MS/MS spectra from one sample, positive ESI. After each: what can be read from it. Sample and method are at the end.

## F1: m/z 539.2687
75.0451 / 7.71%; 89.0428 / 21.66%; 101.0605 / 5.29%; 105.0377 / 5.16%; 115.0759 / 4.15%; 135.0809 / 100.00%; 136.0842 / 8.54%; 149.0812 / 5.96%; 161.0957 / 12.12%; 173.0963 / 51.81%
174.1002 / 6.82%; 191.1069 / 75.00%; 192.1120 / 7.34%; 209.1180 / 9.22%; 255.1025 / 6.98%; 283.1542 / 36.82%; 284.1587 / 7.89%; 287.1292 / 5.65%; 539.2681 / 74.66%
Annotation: Low-mass fragments fit 135.0809 C9H11O+, 101.0605 C5H9O2+, 75.0451 C3H7O2+. RT = 267 s

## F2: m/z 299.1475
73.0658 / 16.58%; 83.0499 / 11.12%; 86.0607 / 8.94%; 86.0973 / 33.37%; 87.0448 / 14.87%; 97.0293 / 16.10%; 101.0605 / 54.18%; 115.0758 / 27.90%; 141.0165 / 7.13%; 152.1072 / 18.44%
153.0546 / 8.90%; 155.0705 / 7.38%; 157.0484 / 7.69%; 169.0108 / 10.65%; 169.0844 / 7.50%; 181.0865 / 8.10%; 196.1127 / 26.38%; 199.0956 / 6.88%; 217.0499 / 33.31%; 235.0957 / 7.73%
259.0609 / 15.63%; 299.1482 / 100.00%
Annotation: Low-mass fragments fit 115.0758 C6H11O2+, 101.0605 C5H9O2+, 97.0293 C5H5O2+, 87.0448 C4H7O2+, 86.0973 C5H12N+, 86.0607 C4H8NO+, 83.0499 C5H7O+, 73.0658 C4H9O+. Possible markers: 86.0973 (leucine or isoleucine immonium). RT = 268 s

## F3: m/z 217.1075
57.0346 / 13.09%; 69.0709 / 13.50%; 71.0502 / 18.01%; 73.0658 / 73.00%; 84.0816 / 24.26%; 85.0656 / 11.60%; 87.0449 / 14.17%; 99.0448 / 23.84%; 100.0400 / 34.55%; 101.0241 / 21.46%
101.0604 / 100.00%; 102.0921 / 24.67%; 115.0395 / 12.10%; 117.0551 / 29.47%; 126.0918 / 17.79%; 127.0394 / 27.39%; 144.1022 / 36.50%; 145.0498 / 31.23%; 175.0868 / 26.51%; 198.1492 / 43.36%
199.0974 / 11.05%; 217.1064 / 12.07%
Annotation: Neutral losses: H2O to 199.0974, C5H8O4 to 85.0656, C6H10O4 to 71.0502. Low-mass fragments fit 127.0394 C6H7O3+, 126.0918 C7H12NO+, 117.0551 C5H9O3+, 115.0395 C5H7O3+, 101.0604 C5H9O2+, 101.0241 C4H5O3+, 99.0448 C5H7O2+, 87.0449 C4H7O2+, 85.0656 C5H9O+, 84.0816 C5H10N+, 73.0658 C4H9O+, 71.0502 C4H7O+, 69.0709 C5H9+. Possible markers: 84.0816 (lysine or pipecolate immonium). RT = 268 s

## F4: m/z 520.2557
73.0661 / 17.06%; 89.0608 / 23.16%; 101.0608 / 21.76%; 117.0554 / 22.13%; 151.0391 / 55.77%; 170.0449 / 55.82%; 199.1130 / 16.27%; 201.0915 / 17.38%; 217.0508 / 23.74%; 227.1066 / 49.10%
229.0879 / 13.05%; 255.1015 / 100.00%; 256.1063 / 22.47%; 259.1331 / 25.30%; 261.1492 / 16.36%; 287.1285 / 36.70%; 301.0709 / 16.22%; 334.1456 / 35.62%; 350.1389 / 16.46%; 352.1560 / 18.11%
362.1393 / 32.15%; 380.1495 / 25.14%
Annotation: Low-mass fragments fit 117.0554 C5H9O3+, 101.0608 C5H9O2+. RT = 269 s

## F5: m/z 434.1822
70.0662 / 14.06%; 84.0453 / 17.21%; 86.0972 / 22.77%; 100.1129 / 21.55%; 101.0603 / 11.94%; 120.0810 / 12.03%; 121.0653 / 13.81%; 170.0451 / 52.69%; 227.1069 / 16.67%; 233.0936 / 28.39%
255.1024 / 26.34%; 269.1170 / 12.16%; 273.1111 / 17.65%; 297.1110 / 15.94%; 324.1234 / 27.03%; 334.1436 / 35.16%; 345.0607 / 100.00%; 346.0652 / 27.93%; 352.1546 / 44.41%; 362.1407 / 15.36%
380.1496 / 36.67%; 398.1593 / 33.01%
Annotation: Low-mass fragments fit 121.0653 C8H9O+, 120.0810 C8H10N+, 101.0603 C5H9O2+, 100.1129 C6H14N+, 86.0972 C5H12N+, 84.0453 C4H6NO+. Possible markers: 86.0972 (leucine or isoleucine immonium), 84.0453 (glutamate or glutamine fragment). RT = 270 s

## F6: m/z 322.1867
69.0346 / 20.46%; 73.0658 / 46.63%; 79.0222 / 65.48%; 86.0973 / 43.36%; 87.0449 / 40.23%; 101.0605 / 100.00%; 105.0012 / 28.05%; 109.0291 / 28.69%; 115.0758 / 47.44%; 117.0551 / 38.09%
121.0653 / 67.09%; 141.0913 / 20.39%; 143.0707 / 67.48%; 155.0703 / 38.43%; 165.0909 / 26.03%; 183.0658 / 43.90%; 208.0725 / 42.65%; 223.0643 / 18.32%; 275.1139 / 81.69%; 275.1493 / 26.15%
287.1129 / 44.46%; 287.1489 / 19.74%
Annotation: Ion formula probably C14H28NO7+. This scan alone may not settle the call. RT = 270 s.
Annotated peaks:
- 287.1489 = C14H23O6+ (loss of H2O + NH3)
- 275.1493 = C13H23O6+ (loss of CH5NO)
- 165.0909 = C10H13O2+
- 155.0703 = C8H11O3+
- 143.0707 = C7H11O3+
- 141.0913 = C8H13O2+
- 121.0653 = C8H9O+
- 117.0551 = C5H9O3+
- 115.0758 = C6H11O2+
- 109.0291 = C6H5O2+
- 101.0605 = C5H9O2+
- 87.0449 = C4H7O2+
- 73.0658 = C4H9O+
- 69.0346 = C4H5O+

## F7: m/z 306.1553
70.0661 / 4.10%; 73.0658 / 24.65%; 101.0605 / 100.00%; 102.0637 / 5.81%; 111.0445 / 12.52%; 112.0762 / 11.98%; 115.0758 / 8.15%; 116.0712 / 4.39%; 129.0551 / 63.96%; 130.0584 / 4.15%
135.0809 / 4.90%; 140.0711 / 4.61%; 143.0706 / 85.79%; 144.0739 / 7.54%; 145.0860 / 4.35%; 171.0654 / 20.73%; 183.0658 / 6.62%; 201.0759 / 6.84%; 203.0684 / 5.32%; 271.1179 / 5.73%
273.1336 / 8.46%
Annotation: Ion formula probably C13H24NO7+. RT = 271 s.
Annotated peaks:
- 271.1179 = C13H19O6+ (loss of H2O + NH3)
- 201.0759 = C9H13O5+
- 171.0654 = C8H11O4+
- 145.0860 = C7H13O3+
- 143.0706 = C7H11O3+
- 135.0809 = C9H11O+
- 129.0551 = C6H9O3+
- 115.0758 = C6H11O2+
- 111.0445 = C6H7O2+
- 101.0605 = C5H9O2+
- 73.0658 = C4H9O+

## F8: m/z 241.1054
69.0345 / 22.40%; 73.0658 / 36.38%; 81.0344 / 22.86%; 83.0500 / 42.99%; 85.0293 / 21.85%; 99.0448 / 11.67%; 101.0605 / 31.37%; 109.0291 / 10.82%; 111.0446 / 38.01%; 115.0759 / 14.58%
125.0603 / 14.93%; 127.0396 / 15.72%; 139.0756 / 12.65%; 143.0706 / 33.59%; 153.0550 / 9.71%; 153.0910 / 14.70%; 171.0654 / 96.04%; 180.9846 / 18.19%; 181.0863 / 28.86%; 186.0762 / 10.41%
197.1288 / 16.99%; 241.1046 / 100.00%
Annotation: Low-mass fragments fit 143.0706 C7H11O3+, 115.0759 C6H11O2+, 101.0605 C5H9O2+, 99.0448 C5H7O2+, 85.0293 C4H5O2+, 83.0500 C5H7O+, 73.0658 C4H9O+. RT = 271 s

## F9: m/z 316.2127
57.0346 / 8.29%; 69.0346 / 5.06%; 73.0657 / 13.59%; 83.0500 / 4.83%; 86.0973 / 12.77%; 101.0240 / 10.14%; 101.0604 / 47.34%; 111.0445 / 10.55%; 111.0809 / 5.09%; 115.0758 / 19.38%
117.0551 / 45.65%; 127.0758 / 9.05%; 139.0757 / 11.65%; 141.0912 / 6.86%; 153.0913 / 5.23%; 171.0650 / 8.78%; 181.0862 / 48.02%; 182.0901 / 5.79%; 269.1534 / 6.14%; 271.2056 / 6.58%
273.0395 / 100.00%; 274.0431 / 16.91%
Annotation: Ion formula probably C16H30NO5+. The call may need more than this one scan. RT = 272 s.
Annotated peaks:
- 171.0650 = C8H11O4+
- 153.0913 = C9H13O2+
- 141.0912 = C8H13O2+
- 139.0757 = C8H11O2+
- 127.0758 = C7H11O2+
- 117.0551 = C5H9O3+
- 115.0758 = C6H11O2+
- 111.0809 = C7H11O+
- 111.0445 = C6H7O2+
- 101.0604 = C5H9O2+
- 101.0240 = C4H5O3+
- 86.0973 = C5H12N+
- 83.0500 = C5H7O+
- 73.0657 = C4H9O+
- 69.0346 = C4H5O+
- 57.0346 = C3H5O+

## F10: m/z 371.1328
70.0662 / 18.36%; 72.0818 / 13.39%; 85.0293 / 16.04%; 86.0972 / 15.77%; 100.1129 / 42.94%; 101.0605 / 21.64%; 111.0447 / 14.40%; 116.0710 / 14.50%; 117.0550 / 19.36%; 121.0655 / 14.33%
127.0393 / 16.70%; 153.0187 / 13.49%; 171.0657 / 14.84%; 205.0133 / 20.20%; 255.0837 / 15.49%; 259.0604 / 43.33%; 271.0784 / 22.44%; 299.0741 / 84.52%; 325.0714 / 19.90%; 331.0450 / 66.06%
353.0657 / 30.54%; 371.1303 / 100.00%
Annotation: Low-mass fragments fit 121.0655 C8H9O+, 117.0550 C5H9O3+, 116.0710 C5H10NO2+, 111.0447 C6H7O2+, 101.0605 C5H9O2+, 100.1129 C6H14N+, 86.0972 C5H12N+, 85.0293 C4H5O2+, 72.0818 C4H10N+. Possible markers: 86.0972 (leucine or isoleucine immonium). RT = 272 s

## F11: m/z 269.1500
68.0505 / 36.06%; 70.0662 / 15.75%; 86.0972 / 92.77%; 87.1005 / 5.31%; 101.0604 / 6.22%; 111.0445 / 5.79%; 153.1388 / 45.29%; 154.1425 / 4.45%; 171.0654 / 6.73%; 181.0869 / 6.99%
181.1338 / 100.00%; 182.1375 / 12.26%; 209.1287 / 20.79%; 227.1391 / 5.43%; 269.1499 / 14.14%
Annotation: C13H21N2O4+; most likely C13H20N2O4 as [M+H]+. No structure assigned. RT = 273 s.
Annotated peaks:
- 269.1499 = C13H21N2O4+ precursor
- 227.1391 = C11H19N2O3+ (loss of C2H2O)
- 209.1287 = C11H17N2O2+ (loss of C2H4O2)
- 181.1338 = C10H17N2O+ (loss of C3H4O3)
- 181.0869 = C10H13O3+ (loss of C3H8N2O)
- 171.0654 = C8H11O4+ (loss of C5H10N2)
- 153.1388 = C9H17N2+
- 111.0445 = C6H7O2+
- 101.0604 = C5H9O2+
- 86.0972 = C5H12N+
- 70.0662 = C4H8N+
- 68.0505 = C4H6N+

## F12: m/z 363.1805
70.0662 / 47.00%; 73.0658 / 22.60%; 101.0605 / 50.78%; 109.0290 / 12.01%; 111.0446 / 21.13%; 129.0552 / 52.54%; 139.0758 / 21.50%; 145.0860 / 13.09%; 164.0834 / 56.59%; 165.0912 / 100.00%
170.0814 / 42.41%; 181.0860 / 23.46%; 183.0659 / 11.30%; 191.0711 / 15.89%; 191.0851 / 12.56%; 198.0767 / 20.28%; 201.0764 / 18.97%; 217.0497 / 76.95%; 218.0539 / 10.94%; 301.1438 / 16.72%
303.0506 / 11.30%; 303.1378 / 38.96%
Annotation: Low-mass fragments fit 129.0552 C6H9O3+, 111.0446 C6H7O2+, 109.0290 C6H5O2+, 101.0605 C5H9O2+, 73.0658 C4H9O+. RT = 273 s

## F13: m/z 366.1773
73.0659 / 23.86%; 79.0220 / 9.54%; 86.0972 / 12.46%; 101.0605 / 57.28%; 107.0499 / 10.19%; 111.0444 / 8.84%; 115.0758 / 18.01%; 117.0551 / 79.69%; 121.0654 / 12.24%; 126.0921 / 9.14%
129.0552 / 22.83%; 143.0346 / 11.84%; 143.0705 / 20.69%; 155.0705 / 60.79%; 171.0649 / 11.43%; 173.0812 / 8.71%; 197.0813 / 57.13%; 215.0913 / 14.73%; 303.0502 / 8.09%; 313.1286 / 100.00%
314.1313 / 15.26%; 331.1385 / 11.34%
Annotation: Low-mass fragments fit 129.0552 C6H9O3+, 126.0921 C7H12NO+, 121.0654 C8H9O+, 117.0551 C5H9O3+, 115.0758 C6H11O2+, 111.0444 C6H7O2+, 107.0499 C7H7O+, 101.0605 C5H9O2+, 86.0972 C5H12N+. Tentative formulas, best first: C15H28NO9+ 0.22. RT = 274 s

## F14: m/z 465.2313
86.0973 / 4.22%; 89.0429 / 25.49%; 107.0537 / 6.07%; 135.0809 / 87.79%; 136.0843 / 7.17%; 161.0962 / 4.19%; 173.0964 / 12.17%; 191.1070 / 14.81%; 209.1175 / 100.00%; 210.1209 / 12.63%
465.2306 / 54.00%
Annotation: Ion formula probably C25H37O6S+. RT = 274 s.
Annotated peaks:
- 465.2306 = C25H37O6S+ precursor
- 209.1175 = C12H17O3+
- 191.1070 = C12H15O2+
- 173.0964 = C12H13O+
- 161.0962 = C11H13O+
- 135.0809 = C9H11O+
- 107.0537 = C4H11OS+
- 89.0429 = C4H9S+

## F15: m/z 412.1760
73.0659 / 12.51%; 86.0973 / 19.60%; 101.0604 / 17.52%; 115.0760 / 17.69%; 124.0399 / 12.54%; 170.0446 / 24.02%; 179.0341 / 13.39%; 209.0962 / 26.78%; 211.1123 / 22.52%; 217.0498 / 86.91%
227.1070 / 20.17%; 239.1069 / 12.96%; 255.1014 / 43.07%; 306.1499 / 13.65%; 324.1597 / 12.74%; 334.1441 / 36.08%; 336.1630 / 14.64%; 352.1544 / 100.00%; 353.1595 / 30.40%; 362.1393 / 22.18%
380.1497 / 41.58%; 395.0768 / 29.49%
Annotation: Neutral losses: C8H13NO5 to 209.0962. Tentative formulas, best first: C23H26NO6+ 0.74. If right, neutral C23H25NO6, [M+H]+. If C23H26NO6+: peaks explained: 380.1497 C22H22NO5+, 362.1393 C22H20NO4+, 352.1544 C21H22NO4+, 334.1441 C21H20NO3+, 324.1597 C20H22NO3+, 306.1499 C20H20NO2+, 255.1014 C16H15O3+, 239.1069 C16H15O2+, 227.1070 C15H15O2+, 217.0498 C12H9O4+, 211.1123 C15H15O+, 209.0962 C15H13O+, 179.0341 C9H7O4+, 170.0446 C7H8NO4+, 124.0399 C6H6NO2+, 115.0760 C6H11O2+, 101.0604 C5H9O2+, 86.0973 C5H12N+, 73.0659 C4H9O+. RT = 275 s

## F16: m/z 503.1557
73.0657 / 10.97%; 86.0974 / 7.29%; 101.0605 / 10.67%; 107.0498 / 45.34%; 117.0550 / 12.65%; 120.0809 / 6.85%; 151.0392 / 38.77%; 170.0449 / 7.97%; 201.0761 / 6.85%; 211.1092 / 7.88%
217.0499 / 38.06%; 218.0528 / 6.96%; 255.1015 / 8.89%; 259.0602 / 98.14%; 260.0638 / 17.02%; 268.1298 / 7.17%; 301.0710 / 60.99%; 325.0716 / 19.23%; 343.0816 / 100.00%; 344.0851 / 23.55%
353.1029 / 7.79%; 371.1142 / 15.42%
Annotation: Neutral losses: C5H8O4 to 371.1142. Low-mass fragments fit 120.0809 C8H10N+, 117.0550 C5H9O3+, 107.0498 C7H7O+, 101.0605 C5H9O2+, 86.0974 C5H12N+, 73.0657 C4H9O+. RT = 275 s

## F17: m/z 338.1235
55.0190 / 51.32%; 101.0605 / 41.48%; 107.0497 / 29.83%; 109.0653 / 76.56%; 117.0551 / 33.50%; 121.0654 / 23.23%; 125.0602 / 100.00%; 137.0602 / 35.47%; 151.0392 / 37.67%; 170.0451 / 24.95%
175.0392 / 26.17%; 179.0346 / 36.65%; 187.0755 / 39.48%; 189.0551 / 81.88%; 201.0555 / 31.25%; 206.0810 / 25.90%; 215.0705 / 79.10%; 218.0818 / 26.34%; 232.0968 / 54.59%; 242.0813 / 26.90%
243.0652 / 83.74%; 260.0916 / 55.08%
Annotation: C16H20NO7+; most likely C16H19NO7 as [M+H]+. No structure assigned. RT = 275 s.
Annotated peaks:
- 260.0916 = C14H14NO4+ (loss of C2H6O3)
- 243.0652 = C14H11O4+ (loss of C2H9NO3)
- 242.0813 = C14H12NO3+ (loss of C2H8O4)
- 232.0968 = C13H14NO3+
- 218.0818 = C12H12NO3+
- 215.0705 = C13H11O3+
- 206.0810 = C11H12NO3+
- 201.0555 = C12H9O3+
- 189.0551 = C11H9O3+
- 187.0755 = C12H11O2+
- 179.0346 = C9H7O4+
- 175.0392 = C10H7O3+
- 170.0451 = C7H8NO4+
- 151.0392 = C8H7O3+
- 137.0602 = C8H9O2+
- 125.0602 = C7H9O2+
- 121.0654 = C8H9O+
- 117.0551 = C5H9O3+
- 109.0653 = C7H9O+
- 107.0497 = C7H7O+
- 101.0605 = C5H9O2+
- 55.0190 = C3H3O+

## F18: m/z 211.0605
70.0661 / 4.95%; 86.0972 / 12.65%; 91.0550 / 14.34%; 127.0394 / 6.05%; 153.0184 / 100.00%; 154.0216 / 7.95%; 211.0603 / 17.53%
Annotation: Low-mass fragments fit 127.0394 C6H7O3+, 91.0550 C7H7+. RT = 275 s

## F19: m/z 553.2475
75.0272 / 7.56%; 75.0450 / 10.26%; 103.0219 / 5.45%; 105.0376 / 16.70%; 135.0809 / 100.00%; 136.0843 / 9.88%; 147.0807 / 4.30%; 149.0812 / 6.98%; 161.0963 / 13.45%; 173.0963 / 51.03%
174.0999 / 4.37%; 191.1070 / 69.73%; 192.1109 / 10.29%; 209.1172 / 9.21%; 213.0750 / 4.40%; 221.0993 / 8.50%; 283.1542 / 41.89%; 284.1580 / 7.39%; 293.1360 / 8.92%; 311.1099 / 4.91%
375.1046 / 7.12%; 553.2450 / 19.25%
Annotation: Low-mass fragments fit 135.0809 C9H11O+, 75.0450 C3H7O2+. RT = 276 s

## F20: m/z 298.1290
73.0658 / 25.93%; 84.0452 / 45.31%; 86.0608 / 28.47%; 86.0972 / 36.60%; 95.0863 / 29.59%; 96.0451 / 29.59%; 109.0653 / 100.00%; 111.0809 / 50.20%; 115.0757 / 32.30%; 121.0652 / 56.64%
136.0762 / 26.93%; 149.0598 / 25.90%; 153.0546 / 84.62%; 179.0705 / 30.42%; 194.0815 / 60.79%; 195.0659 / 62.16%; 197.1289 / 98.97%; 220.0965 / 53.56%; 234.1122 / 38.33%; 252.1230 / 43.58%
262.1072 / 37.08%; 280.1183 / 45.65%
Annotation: C14H20NO6+; most likely C14H19NO6 as [M+H]+. No structure assigned. RT = 276 s.
Annotated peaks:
- 280.1183 = C14H18NO5+ (loss of H2O)
- 262.1072 = C14H16NO4+ (loss of 2 H2O)
- 252.1230 = C13H18NO4+ (loss of CH2O2)
- 195.0659 = C10H11O4+
- 194.0815 = C10H12NO3+
- 179.0705 = C10H11O3+
- 153.0546 = C8H9O3+
- 149.0598 = C9H9O2+
- 136.0762 = C8H10NO+
- 121.0652 = C8H9O+
- 115.0757 = C6H11O2+
- 111.0809 = C7H11O+
- 109.0653 = C7H9O+
- 96.0451 = C5H6NO+
- 95.0863 = C7H11+
- 86.0972 = C5H12N+
- 86.0608 = C4H8NO+
- 84.0452 = C4H6NO+
- 73.0658 = C4H9O+

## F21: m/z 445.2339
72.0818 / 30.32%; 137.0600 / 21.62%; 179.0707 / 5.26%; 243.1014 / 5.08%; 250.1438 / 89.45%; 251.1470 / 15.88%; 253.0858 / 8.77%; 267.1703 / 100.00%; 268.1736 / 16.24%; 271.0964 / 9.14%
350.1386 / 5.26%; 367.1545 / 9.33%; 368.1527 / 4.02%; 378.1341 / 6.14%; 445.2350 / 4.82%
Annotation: [M+H]+ of C24H32N2O6; best candidate, uncertain: JBIR-94, COc1cc(CCC(=O)NCCCCNC(=O)CCc2ccc(O)c(OC)c2)ccc1O. Class: Phenols. RT = 277 s.
Annotated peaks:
- 445.2350 = C24H33N2O6+ precursor
- 367.1545 = C22H23O5+ (loss of C2H10N2O)
- 350.1386 = C21H20NO4+ (loss of C3H13NO2)
- 271.0964 = C16H15O4+
- 267.1703 = C14H23N2O3+
- 253.0858 = C16H13O3+
- 250.1438 = C14H20NO3+
- 243.1014 = C15H15O3+
- 179.0707 = C10H11O3+
- 137.0600 = C8H9O2+
- 72.0818 = C4H10N+
Structure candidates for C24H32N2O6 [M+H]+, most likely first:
- JBIR-94, COc1cc(CCC(=O)NCCCCNC(=O)CCc2ccc(O)c(OC)c2)ccc1O, p=67%
- something else, p=33%

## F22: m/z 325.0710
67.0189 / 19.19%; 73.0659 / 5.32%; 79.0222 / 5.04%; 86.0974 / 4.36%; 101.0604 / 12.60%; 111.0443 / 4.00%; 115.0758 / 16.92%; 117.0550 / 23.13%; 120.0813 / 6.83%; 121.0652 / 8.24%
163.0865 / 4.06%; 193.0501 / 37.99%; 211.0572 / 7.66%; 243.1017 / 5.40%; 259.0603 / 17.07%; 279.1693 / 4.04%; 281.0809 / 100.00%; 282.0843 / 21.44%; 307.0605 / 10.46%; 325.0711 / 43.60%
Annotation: Ion formula probably C18H13O6+. This ion alone may not settle the call. RT = 277 s.
Annotated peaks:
- 325.0711 = C18H13O6+ precursor
- 307.0605 = C18H11O5+ (loss of H2O)
- 281.0809 = C17H13O4+ (loss of CO2)
- 259.0603 = C14H11O5+ (loss of C4H2O)
- 193.0501 = C10H9O4+
- 111.0443 = C6H7O2+
- 67.0189 = C4H3O+

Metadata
Species: Fusarium fujikuroi
Acquired on: Q Exactive
Study design: Fusarium fujikuroi was grown in high- or low-nitrogen ICI medium, with or without conditioned medium from Ralstonia solanacearum GMI1000 or its ralsolamycin-deficient ΔrmyA mutant. The study asks how the bacterial lipopeptide ralsolamycin changes fungal secondary metabolite production.
Sample metadata: medium: low-nitrogen ICI medium (6 mM NH4NO3); material: culture extract; treatment: conditioned medium of R. solanacearum ΔrmyA mutant (no ralsolamycin)
Dataset: Fusarium
